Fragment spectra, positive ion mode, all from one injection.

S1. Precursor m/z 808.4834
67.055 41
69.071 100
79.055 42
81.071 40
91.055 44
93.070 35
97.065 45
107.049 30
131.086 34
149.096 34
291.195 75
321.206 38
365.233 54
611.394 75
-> Tentative composition C43H70NO13+. Estimated probability 0.59. Energy setting: 27.5.
Fragment ions: 611.394 C37H55O7+ loss of C6H15NO6; 365.233 C21H33O5+; 149.096 C10H13O+; 131.086 C10H11+; 107.049 C7H7O+; 97.065 C6H9O+; 93.070 C7H9+; 91.055 C7H7+; 81.071 C6H9+; 79.055 C6H7+; 69.071 C5H9+; 67.055 C5H7+

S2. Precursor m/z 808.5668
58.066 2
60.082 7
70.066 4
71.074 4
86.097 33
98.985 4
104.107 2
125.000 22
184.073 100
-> Tentatively CCCCCCCCCCCCCCCC(=O)OCC(COP(=O)([O-])OCC[N+](C)(C)C)OC(=O)CCCCCCCC1OOC(CCCCCCCC)O1 or a related isomer (C42H82NO11P, [M+H]+). Class: Glycerophospholipids. Estimated probability 0.53. Energy setting: 27.5.
Candidates for C42H82NO11P [M+H]+, with the chance of each: CCCCCCCCCCCCCCCC(=O)OCC(COP(=O)([O-])OCC[N+](C)(C)C)OC(=O)CCCCCCCC1OOC(CCCCCCCC)O1 0.33; not listed 0.67
Fragment ions: 184.073 C5H15NO4P+; 125.000 C2H6O4P+; 86.097 C5H12N+; 60.082 C3H10N+

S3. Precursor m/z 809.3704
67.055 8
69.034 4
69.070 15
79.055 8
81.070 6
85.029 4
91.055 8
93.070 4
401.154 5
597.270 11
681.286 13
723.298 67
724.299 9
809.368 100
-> Low-mass fragments fit 93.070 C7H9+, 91.055 C7H7+, 85.029 C4H5O2+, 81.070 C6H9+, 79.055 C6H7+, 69.070 C5H9+, 69.034 C4H5O+. Energy setting: 27.5.

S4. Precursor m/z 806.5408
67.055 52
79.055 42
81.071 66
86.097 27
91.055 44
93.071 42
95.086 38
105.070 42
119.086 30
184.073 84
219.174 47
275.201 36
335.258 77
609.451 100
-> Low-mass fragments fit 119.086 C9H11+, 105.070 C8H9+, 95.086 C7H11+, 93.071 C7H9+, 91.055 C7H7+, 86.097 C5H12N+, 81.071 C6H9+, 79.055 C6H7+. Energy setting: 27.5.

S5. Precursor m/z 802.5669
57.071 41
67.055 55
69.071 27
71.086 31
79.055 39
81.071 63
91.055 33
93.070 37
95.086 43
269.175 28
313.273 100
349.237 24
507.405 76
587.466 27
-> Low-mass fragments fit 95.086 C7H11+, 93.070 C7H9+, 91.055 C7H7+, 81.071 C6H9+, 79.055 C6H7+. Energy setting: 27.5.

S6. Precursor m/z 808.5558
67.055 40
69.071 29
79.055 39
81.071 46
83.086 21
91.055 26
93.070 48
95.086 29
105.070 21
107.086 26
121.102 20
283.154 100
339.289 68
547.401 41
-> Tentative composition C45H78NO11+. Estimated probability 0.87. Energy setting: 27.5.
Fragment ions: 547.401 C33H55O6+; 339.289 C21H39O3+; 283.154 C15H23O5+; 121.102 C9H13+; 107.086 C8H11+; 105.070 C8H9+; 95.086 C7H11+; 93.070 C7H9+; 91.055 C7H7+; 83.086 C6H11+; 81.071 C6H9+; 79.055 C6H7+; 69.071 C5H9+; 67.055 C5H7+

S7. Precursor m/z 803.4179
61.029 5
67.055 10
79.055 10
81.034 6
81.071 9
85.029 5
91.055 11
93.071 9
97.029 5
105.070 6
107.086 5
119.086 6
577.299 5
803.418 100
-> Low-mass fragments fit 119.086 C9H11+, 107.086 C8H11+, 105.070 C8H9+, 97.029 C5H5O2+, 93.071 C7H9+, 91.055 C7H7+, 85.029 C4H5O2+, 81.071 C6H9+, 81.034 C5H5O+, 79.055 C6H7+. Energy setting: 27.5.

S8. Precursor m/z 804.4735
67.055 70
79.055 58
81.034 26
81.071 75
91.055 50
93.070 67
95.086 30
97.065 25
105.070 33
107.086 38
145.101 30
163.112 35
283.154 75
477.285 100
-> Low-mass fragments fit 163.112 C11H15O+, 145.101 C11H13+, 107.086 C8H11+, 105.070 C8H9+, 97.065 C6H9O+, 95.086 C7H11+, 93.070 C7H9+, 91.055 C7H7+, 81.071 C6H9+, 81.034 C5H5O+, 79.055 C6H7+. Energy setting: 27.5.

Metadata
Source given for the study: Lygodium japonicum
Instrument: Q Exactive
Study: Reference metabolome of Lygodium japonicum, several tissues, redundant spectra removed
